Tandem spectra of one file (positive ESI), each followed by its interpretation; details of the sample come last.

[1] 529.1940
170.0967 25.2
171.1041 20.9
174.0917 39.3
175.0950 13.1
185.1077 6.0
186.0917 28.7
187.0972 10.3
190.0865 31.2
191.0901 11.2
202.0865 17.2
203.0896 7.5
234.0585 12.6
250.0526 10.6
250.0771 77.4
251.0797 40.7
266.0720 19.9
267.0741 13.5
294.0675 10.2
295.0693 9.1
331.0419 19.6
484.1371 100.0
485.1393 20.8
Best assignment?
Losses from the precursor: C2H7N to 484.1371. It comes off at 9.7 min.

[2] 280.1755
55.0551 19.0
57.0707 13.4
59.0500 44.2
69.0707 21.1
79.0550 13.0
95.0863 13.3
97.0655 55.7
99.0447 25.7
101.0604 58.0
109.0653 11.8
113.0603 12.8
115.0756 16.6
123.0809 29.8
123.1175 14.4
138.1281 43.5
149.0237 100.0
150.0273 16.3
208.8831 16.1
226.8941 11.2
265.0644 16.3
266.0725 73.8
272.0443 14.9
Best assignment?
Tentative composition C12H26NO6+. This ion alone may not settle the call. It comes off at 9.7 min.

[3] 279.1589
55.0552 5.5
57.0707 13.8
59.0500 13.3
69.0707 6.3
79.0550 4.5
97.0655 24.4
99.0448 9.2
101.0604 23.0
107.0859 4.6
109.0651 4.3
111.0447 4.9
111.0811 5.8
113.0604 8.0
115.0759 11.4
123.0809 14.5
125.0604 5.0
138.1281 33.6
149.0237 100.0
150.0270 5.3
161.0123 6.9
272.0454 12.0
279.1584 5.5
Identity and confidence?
Peaks explained: 149.0237 C8H5O3+, 123.0809 C8H11O+, 101.0604 C5H9O2+, 97.0655 C6H9O+. C16H23O4+; most likely C16H22O4 as [M+H]+. No structure assigned. It comes off at 9.7 min.
Chance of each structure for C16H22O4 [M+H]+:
  Dibutyl phthalate, CCCCOC(=O)c1ccccc1C(=O)OCCCC 0.29
  Diisobutyl phthalate, CC(C)COC(=O)c1ccccc1C(=O)OCC(C)C 0.07
  Di-tert-butyl phthalate, CC(C)(C)OC(=O)c1ccccc1C(=O)OC(C)(C)C 0.06
  di-sec-butyl phthalate, CCC(C)OC(=O)c1ccccc1C(=O)OC(C)CC 0.04
  other 0.54

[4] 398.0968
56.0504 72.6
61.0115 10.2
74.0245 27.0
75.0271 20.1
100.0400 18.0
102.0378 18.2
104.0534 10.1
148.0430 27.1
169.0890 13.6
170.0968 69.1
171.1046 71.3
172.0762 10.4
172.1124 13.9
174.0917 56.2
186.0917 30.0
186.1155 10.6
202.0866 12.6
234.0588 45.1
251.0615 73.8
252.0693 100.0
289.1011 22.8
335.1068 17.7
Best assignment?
Formula candidates: C23H16N3O2S+ (score 0.56, explains 96%). If right, neutral C23H15N3O2S, [M+H]+. Assuming C23H16N3O2S+: fragment formulas: 172.0762 C11H10NO+, 100.0400 C4H6NO2+, 74.0245 C2H4NO2+, 61.0115 C2H5S+, 56.0504 C3H6N+. It comes off at 9.7 min.

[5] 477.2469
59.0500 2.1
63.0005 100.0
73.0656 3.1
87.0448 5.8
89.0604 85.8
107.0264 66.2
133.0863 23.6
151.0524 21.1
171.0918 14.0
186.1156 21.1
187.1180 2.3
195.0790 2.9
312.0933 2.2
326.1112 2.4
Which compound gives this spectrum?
Main product ions: 151.0524 C6H12ClO2+, 133.0863 C6H13O3+, 107.0264 C4H8ClO+, 89.0604 C4H9O2+, 87.0448 C4H7O2+, 63.0005 C2H4Cl+. Tentatively OCCOCCOCCOCCOCCOCCOCCOCCOCCOCCCl (C20H41ClO10, [M+H]+). It comes off at 9.7 min.
Chance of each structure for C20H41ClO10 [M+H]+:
  OCCOCCOCCOCCOCCOCCOCCOCCOCCOCCCl 0.69
  other 0.31

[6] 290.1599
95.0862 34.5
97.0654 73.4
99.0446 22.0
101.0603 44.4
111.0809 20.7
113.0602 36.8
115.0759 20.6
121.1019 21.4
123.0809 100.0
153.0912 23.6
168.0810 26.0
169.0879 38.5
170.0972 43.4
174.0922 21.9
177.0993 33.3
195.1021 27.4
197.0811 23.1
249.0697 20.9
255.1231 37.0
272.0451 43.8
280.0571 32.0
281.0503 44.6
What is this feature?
Main product ions: 255.1231 C13H19O5+, 123.0809 C8H11O+, 101.0603 C5H9O2+, 97.0654 C6H9O+. Tentative composition C13H24NO6+. It comes off at 9.7 min.

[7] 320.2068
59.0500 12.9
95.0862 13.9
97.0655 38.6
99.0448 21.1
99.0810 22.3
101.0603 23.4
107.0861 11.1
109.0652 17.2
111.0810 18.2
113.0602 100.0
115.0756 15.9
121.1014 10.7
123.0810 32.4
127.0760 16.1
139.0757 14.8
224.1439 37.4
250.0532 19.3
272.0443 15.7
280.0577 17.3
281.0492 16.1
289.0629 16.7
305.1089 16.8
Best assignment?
Fragments: 123.0810 C8H11O+, 113.0602 C6H9O2+, 97.0655 C6H9O+. Tentative composition C15H30NO6+. It comes off at 9.7 min.

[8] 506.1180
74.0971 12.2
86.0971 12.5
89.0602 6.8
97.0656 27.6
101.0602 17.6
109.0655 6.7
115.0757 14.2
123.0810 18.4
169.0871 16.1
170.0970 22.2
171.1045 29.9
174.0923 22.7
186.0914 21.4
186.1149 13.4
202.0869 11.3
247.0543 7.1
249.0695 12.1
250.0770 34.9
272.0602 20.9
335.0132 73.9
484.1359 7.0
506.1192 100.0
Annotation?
Tentatively CN(C)c1cccc2c(S(=O)(=O)NS(=O)(=O)c3cccc4c(N(C)C)cccc34)cccc12 (C24H25N3O4S2, [M+Na]+). This ion alone may not settle the call. It comes off at 9.7 min.

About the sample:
Source given for the study: environmental samples
Study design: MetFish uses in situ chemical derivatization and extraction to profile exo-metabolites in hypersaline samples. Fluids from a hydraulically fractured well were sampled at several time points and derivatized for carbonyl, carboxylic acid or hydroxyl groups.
Method: amino acid targeted analysis
Material: fracking fluid
Study: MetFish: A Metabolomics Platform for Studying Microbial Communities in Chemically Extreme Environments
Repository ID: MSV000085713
